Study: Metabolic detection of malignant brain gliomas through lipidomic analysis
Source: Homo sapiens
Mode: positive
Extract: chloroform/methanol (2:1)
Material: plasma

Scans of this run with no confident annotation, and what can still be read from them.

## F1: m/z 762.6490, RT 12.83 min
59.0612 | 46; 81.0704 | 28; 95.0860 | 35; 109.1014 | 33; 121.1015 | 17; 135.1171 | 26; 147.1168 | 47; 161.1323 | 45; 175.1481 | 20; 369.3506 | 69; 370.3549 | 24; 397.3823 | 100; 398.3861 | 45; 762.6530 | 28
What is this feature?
By mass alone: 161.1323 C12H17+, 147.1168 C11H15+, 135.1171 C10H15+, 121.1015 C9H13+, 109.1014 C8H13+, 95.0860 C7H11+, 81.0704 C6H9+, 59.0612 C2H7N2+.

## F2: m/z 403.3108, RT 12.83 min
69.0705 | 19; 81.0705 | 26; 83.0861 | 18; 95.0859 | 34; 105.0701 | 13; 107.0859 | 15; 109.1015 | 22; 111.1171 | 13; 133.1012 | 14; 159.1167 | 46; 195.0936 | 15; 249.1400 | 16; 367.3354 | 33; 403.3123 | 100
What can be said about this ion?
Neutral losses: HCl to 367.3354. By mass alone: 159.1167 C12H15+, 133.1012 C10H13+, 111.1171 C8H15+, 109.1015 C8H13+, 107.0859 C8H11+, 105.0701 C8H9+, 95.0859 C7H11+, 83.0861 C6H11+, 81.0705 C6H9+, 69.0705 C5H9+. Tentative formulas, best first: C27H44Cl+ (score 0.10, explains 100%).

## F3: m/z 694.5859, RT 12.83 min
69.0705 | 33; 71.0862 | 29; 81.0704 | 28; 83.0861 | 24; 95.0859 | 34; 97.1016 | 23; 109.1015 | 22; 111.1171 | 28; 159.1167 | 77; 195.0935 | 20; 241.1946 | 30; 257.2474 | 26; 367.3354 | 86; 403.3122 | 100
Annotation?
Ion C43H81ClNO3+, likely [M+NH4]+ of C43H77ClO3; structure open. Class: Steroids and steroid derivatives.
Candidates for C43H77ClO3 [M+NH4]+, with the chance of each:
- 11% CCCCCCCCCCCCCCCC(=O)OC1CCC2(C)C3CCC4(C)C(C(C)CCCC(C)C)CCC4C3CC(Cl)C2(O)C1 (in silico)
- 4% CCCCCCCCCCCCCCCC(=O)OC1CC2C3CCC(C(C)CCCC(C)C)C3(C)CCC2C2(C)CCC(Cl)CC12O (in silico)
- 85% none of these
Assigned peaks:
- 367.3354 C27H43+
- 257.2474 C16H33O2+
- 241.1946 C18H25+
- 195.0935 C12H16Cl+
- 159.1167 C12H15+
- 111.1171 C8H15+
- 109.1015 C8H13+
- 97.1016 C7H13+
- 95.0859 C7H11+
- 83.0861 C6H11+
- 81.0704 C6H9+
- 71.0862 C5H11+
- 69.0705 C5H9+

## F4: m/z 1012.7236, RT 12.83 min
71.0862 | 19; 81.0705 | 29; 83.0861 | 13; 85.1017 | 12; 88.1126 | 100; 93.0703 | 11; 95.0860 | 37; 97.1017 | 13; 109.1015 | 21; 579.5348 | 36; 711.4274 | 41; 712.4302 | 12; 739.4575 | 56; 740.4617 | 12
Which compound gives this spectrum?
By mass alone: 109.1015 C8H13+, 97.1017 C7H13+, 95.0860 C7H11+, 93.0703 C7H9+, 88.1126 C5H14N+, 85.1017 C6H13+, 83.0861 C6H11+, 81.0705 C6H9+, 71.0862 C5H11+.

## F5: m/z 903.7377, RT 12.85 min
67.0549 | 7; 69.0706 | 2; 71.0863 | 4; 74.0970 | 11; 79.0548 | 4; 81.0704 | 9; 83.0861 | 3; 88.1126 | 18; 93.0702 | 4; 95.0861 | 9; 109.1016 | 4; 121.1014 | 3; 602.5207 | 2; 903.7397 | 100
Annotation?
Ion formula probably C57H100NaO6+.
Assigned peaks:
- 903.7397 C57H100NaO6+ (precursor)
- 121.1014 C9H13+
- 109.1016 C8H13+
- 95.0861 C7H11+
- 93.0702 C7H9+
- 83.0861 C6H11+
- 81.0704 C6H9+
- 79.0548 C6H7+
- 71.0863 C5H11+
- 69.0706 C5H9+
- 67.0549 C5H7+

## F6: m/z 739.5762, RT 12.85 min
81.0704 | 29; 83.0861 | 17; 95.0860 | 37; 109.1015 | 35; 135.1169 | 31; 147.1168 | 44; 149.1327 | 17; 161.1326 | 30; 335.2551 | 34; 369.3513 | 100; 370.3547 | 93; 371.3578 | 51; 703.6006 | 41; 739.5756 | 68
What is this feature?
Neutral losses: HCl to 703.6006. By mass alone: 161.1326 C12H17+, 149.1327 C11H17+, 147.1168 C11H15+, 135.1169 C10H15+, 109.1015 C8H13+, 95.0860 C7H11+, 83.0861 C6H11+, 81.0704 C6H9+.

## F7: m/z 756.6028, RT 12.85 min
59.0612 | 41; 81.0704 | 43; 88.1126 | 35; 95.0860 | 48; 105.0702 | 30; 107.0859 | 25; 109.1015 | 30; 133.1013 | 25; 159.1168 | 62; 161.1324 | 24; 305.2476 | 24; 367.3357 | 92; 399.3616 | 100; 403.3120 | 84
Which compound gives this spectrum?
Ion formula probably C49H83KNO2+. Another ion of the same compound would help confirm this.
Assigned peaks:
- 399.3616 C28H47O+
- 367.3357 C27H43+
- 305.2476 C20H33O2+
- 161.1324 C12H17+
- 159.1168 C12H15+
- 133.1013 C10H13+
- 109.1015 C8H13+
- 107.0859 C8H11+
- 105.0702 C8H9+
- 95.0860 C7H11+
- 88.1126 C5H14N+
- 81.0704 C6H9+

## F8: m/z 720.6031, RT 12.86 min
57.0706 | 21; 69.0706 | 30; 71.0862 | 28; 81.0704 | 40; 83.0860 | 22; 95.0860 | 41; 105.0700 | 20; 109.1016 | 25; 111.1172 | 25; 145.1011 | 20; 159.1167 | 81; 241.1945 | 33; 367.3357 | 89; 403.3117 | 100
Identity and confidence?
By mass alone: 159.1167 C12H15+, 145.1011 C11H13+, 111.1172 C8H15+, 109.1016 C8H13+, 105.0700 C8H9+, 95.0860 C7H11+, 83.0860 C6H11+, 81.0704 C6H9+, 71.0862 C5H11+, 69.0706 C5H9+, 57.0706 C4H9+. Tentative formulas, best first: C44H83NO4P+ (score 0.19, explains 100%).

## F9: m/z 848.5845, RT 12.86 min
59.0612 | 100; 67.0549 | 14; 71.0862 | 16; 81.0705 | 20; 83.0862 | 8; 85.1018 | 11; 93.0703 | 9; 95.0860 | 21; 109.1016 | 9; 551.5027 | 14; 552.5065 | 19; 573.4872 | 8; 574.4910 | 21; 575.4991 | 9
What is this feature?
By mass alone: 109.1016 C8H13+, 95.0860 C7H11+, 93.0703 C7H9+, 85.1018 C6H13+, 83.0862 C6H11+, 81.0705 C6H9+, 71.0862 C5H11+, 67.0549 C5H7+, 59.0612 C2H7N2+.

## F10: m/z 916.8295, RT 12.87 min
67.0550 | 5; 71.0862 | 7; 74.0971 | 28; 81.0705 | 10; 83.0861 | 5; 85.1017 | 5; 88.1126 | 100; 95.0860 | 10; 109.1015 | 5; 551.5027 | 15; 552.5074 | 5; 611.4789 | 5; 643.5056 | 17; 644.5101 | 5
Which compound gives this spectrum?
By mass alone: 109.1015 C8H13+, 95.0860 C7H11+, 88.1126 C5H14N+, 85.1017 C6H13+, 81.0705 C6H9+, 74.0971 C4H12N+, 71.0862 C5H11+, 67.0550 C5H7+.

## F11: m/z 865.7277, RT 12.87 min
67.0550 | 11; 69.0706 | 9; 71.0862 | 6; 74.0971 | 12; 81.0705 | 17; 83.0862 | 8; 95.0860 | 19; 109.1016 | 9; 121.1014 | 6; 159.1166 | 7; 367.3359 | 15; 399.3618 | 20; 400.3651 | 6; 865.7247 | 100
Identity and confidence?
Ion C54H98NaO6+, likely [M+Na]+ of C54H98O6; structure open. A better scan would help confirm this.
Assigned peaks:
- 865.7247 C54H98NaO6+ (precursor)
- 159.1166 C12H15+
- 121.1014 C9H13+
- 109.1016 C8H13+
- 95.0860 C7H11+
- 83.0862 C6H11+
- 81.0705 C6H9+
- 71.0862 C5H11+
- 69.0706 C5H9+
- 67.0550 C5H7+

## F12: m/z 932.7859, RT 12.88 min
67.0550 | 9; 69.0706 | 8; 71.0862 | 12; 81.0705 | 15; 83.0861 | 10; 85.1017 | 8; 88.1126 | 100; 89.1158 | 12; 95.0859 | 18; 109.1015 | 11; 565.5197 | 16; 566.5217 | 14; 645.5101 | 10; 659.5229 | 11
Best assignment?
By mass alone: 109.1015 C8H13+, 95.0859 C7H11+, 88.1126 C5H14N+, 85.1017 C6H13+, 83.0861 C6H11+, 81.0705 C6H9+, 71.0862 C5H11+, 69.0706 C5H9+, 67.0550 C5H7+.

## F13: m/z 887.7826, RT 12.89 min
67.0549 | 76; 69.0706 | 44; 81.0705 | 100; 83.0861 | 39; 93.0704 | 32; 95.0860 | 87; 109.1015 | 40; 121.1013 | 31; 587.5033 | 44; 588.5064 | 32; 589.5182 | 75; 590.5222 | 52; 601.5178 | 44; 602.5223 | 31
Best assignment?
Ion formula probably C56H104NO6+.

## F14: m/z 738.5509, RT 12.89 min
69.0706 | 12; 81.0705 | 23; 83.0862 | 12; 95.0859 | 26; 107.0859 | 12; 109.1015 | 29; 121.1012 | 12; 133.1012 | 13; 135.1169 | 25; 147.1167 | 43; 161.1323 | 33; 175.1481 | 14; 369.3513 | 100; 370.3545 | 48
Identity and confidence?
By mass alone: 161.1323 C12H17+, 147.1167 C11H15+, 135.1169 C10H15+, 133.1012 C10H13+, 121.1012 C9H13+, 109.1015 C8H13+, 107.0859 C8H11+, 95.0859 C7H11+, 83.0862 C6H11+, 81.0705 C6H9+, 69.0706 C5H9+.

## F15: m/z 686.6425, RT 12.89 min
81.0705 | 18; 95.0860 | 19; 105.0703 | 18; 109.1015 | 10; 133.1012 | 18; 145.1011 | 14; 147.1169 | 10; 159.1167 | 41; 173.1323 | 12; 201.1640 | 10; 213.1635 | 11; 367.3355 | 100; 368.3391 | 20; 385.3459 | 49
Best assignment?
[M+NH4]+ of C45H80O3; a weak lead is CCCCCCCCCCCCCCCCCC(=O)OC1CCC2(C)C3CCC4(C)C(C(C)CCCC(C)C)CCC4C3CC3OC32C1 or something close to it. Class: Steroids and steroid derivatives.
Candidates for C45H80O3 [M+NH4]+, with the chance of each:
- 19% CCCCCCCCCCCCCCCCCC(=O)OC1CCC2(C)C3CCC4(C)C(C(C)CCCC(C)C)CCC4C3CC3OC32C1
- 8% CCCCCCCCCCCCCCCCCC(=O)OC1CC(O)CC2=CCC3C4CCC(C(C)CCCC(C)C)C4(C)CCC3C21C
- 5% CCCCCCCCCCCCCCCCCC(=O)OC1CCC2(C)C(=CC(O)C3C2CCC2(C)C(C(C)CCCC(C)C)CCC32)C1
- 68% none of these
Assigned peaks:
- 385.3459 C27H45O+
- 367.3355 C27H43+
- 213.1635 C16H21+
- 201.1640 C15H21+
- 173.1323 C13H17+
- 159.1167 C12H15+
- 147.1169 C11H15+
- 145.1011 C11H13+
- 133.1012 C10H13+
- 109.1015 C8H13+
- 105.0703 C8H9+
- 95.0860 C7H11+
- 81.0705 C6H9+

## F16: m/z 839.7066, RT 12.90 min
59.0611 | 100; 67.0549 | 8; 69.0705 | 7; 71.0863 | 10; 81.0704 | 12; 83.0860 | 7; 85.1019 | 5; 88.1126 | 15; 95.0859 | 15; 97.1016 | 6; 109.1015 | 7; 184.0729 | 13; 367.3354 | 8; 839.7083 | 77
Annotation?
The ion is C52H96NaO6+. A better scan would help confirm this.

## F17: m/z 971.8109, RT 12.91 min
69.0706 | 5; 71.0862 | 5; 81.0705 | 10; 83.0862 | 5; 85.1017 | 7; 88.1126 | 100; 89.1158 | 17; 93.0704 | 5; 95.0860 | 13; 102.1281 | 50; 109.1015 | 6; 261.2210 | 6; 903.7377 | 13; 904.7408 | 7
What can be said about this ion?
By mass alone: 109.1015 C8H13+, 102.1281 C6H16N+, 95.0860 C7H11+, 88.1126 C5H14N+, 85.1017 C6H13+, 83.0862 C6H11+, 81.0705 C6H9+, 71.0862 C5H11+.

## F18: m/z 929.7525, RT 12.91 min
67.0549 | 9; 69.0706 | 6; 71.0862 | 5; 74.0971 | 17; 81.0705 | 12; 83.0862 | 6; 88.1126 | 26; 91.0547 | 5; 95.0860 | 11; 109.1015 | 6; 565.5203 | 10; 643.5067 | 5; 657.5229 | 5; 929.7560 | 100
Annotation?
The ion is C59H102NaO6+. Class: Glycerolipids.
Assigned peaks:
- 929.7560 C59H102NaO6+ (precursor)
- 657.5229 C43H70NaO3+
- 643.5067 C42H68NaO3+
- 109.1015 C8H13+
- 95.0860 C7H11+
- 91.0547 C7H7+
- 83.0862 C6H11+
- 81.0705 C6H9+
- 71.0862 C5H11+
- 69.0706 C5H9+
- 67.0549 C5H7+

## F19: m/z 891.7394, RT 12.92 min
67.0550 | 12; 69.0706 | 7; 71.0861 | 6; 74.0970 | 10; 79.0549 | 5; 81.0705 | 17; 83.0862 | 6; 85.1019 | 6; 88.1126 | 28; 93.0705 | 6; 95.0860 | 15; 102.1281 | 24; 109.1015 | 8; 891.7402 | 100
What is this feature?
The ion is C56H100NaO6+. Class: Glycerolipids.
Assigned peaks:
- 891.7402 C56H100NaO6+ (precursor)
- 109.1015 C8H13+
- 95.0860 C7H11+
- 93.0705 C7H9+
- 85.1019 C6H13+
- 83.0862 C6H11+
- 81.0705 C6H9+
- 79.0549 C6H7+
- 71.0861 C5H11+
- 69.0706 C5H9+
- 67.0550 C5H7+

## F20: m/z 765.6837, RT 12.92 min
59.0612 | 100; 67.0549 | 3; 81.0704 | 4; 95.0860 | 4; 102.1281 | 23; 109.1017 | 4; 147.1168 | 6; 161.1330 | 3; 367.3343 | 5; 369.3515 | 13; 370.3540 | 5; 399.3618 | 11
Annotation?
Ion formula probably C50H89N2O3+. Another ion of the same compound would help confirm this.
Assigned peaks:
- 369.3515 C27H45+
- 367.3343 C22H43N2O2+
- 147.1168 C11H15+
- 109.1017 C8H13+
- 102.1281 C6H16N+
- 81.0704 C6H9+
- 59.0612 C2H7N2+

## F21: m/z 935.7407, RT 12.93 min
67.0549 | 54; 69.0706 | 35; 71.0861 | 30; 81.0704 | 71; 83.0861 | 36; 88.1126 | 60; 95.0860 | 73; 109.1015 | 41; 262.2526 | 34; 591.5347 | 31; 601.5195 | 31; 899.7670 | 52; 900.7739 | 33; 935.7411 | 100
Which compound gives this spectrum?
Neutral losses: HCl to 899.7670. By mass alone: 109.1015 C8H13+, 95.0860 C7H11+, 88.1126 C5H14N+, 83.0861 C6H11+, 81.0704 C6H9+, 71.0861 C5H11+, 69.0706 C5H9+, 67.0549 C5H7+.

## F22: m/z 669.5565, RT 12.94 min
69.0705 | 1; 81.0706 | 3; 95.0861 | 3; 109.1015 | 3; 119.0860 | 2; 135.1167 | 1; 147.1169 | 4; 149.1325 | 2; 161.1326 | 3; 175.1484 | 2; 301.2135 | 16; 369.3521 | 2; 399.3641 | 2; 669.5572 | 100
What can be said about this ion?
Tentatively the lipid CE 18:3 (C45H74O2, [M+Na]+).
Assigned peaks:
- 669.5572 C45H74NaO2+ (precursor)
- 399.3641 C28H47O+
- 301.2135 C18H30NaO2+
- 175.1484 C13H19+
- 161.1326 C12H17+
- 149.1325 C11H17+
- 147.1169 C11H15+
- 135.1167 C10H15+
- 119.0860 C9H11+
- 109.1015 C8H13+
- 95.0861 C7H11+
- 81.0706 C6H9+
- 69.0705 C5H9+

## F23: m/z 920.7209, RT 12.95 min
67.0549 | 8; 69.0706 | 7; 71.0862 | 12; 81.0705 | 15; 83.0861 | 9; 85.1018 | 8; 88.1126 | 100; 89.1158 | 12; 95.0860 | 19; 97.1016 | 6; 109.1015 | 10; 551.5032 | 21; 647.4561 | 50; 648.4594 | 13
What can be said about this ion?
By mass alone: 109.1015 C8H13+, 97.1016 C7H13+, 95.0860 C7H11+, 88.1126 C5H14N+, 85.1018 C6H13+, 83.0861 C6H11+, 81.0705 C6H9+, 71.0862 C5H11+, 69.0706 C5H9+, 67.0549 C5H7+.

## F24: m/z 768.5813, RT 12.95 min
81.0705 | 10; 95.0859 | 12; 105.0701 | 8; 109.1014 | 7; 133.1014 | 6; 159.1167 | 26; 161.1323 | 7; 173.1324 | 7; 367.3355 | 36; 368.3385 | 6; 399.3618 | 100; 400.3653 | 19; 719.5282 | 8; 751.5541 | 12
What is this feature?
By mass alone: 173.1324 C13H17+, 161.1323 C12H17+, 159.1167 C12H15+, 133.1014 C10H13+, 109.1014 C8H13+, 105.0701 C8H9+, 95.0859 C7H11+, 81.0705 C6H9+.

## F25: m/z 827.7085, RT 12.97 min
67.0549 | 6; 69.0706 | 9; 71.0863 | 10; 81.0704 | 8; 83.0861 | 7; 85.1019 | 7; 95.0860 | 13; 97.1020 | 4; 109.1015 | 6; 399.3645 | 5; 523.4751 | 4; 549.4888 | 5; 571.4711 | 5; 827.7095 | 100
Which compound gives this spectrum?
Ion C51H96NaO6+, likely [M+Na]+ of C51H96O6; structure open. Class: Glycerolipids.
Assigned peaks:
- 827.7095 C51H96NaO6+ (precursor)
- 571.4711 C35H64NaO4+
- 523.4751 C33H63O4+
- 399.3645 C28H47O+
- 109.1015 C8H13+
- 97.1020 C7H13+
- 95.0860 C7H11+
- 85.1019 C6H13+
- 83.0861 C6H11+
- 81.0704 C6H9+
- 71.0863 C5H11+
- 69.0706 C5H9+
- 67.0549 C5H7+

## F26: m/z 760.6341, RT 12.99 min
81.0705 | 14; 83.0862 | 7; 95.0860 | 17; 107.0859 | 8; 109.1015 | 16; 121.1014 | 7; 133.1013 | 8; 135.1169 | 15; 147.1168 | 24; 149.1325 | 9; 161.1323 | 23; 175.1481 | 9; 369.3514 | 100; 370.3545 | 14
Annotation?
By mass alone: 161.1323 C12H17+, 149.1325 C11H17+, 147.1168 C11H15+, 135.1169 C10H15+, 133.1013 C10H13+, 121.1014 C9H13+, 109.1015 C8H13+, 107.0859 C8H11+, 95.0860 C7H11+, 83.0862 C6H11+, 81.0705 C6H9+.

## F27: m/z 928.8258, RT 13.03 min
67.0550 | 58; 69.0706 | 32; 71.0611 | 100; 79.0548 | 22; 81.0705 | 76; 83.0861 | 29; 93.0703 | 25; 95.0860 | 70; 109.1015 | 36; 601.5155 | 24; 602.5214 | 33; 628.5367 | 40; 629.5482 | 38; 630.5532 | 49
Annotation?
Ion formula probably C59H108NO6+. Class: Glycerolipids. What was isolated is the M+2 isotope of that ion.

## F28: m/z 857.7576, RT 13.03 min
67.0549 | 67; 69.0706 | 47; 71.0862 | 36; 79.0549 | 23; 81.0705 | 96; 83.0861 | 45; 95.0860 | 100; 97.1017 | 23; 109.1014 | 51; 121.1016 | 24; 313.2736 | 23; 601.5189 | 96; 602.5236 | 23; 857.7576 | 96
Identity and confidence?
Ion C55H101O6+, likely [M+H]+ of C55H100O6; structure open.
Assigned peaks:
- 857.7576 C55H101O6+ (precursor)
- 601.5189 C39H69O4+
- 313.2736 C19H37O3+
- 121.1016 C9H13+
- 109.1014 C8H13+
- 97.1017 C7H13+
- 95.0860 C7H11+
- 83.0861 C6H11+
- 81.0705 C6H9+
- 79.0549 C6H7+
- 71.0862 C5H11+
- 69.0706 C5H9+
- 67.0549 C5H7+

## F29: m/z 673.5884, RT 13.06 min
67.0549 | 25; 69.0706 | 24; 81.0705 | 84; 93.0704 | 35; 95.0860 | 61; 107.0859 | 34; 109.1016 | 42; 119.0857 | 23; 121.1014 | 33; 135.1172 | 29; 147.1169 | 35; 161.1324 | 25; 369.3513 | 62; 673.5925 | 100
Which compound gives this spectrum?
Probably CE 20:4, C47H76O2, as [M+H]+.
Assigned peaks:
- 673.5925 C47H77O2+ (precursor)
- 369.3513 C27H45+
- 161.1324 C12H17+
- 147.1169 C11H15+
- 135.1172 C10H15+
- 121.1014 C9H13+
- 119.0857 C9H11+
- 109.1016 C8H13+
- 107.0859 C8H11+
- 95.0860 C7H11+
- 93.0704 C7H9+
- 81.0705 C6H9+
- 69.0706 C5H9+
- 67.0549 C5H7+
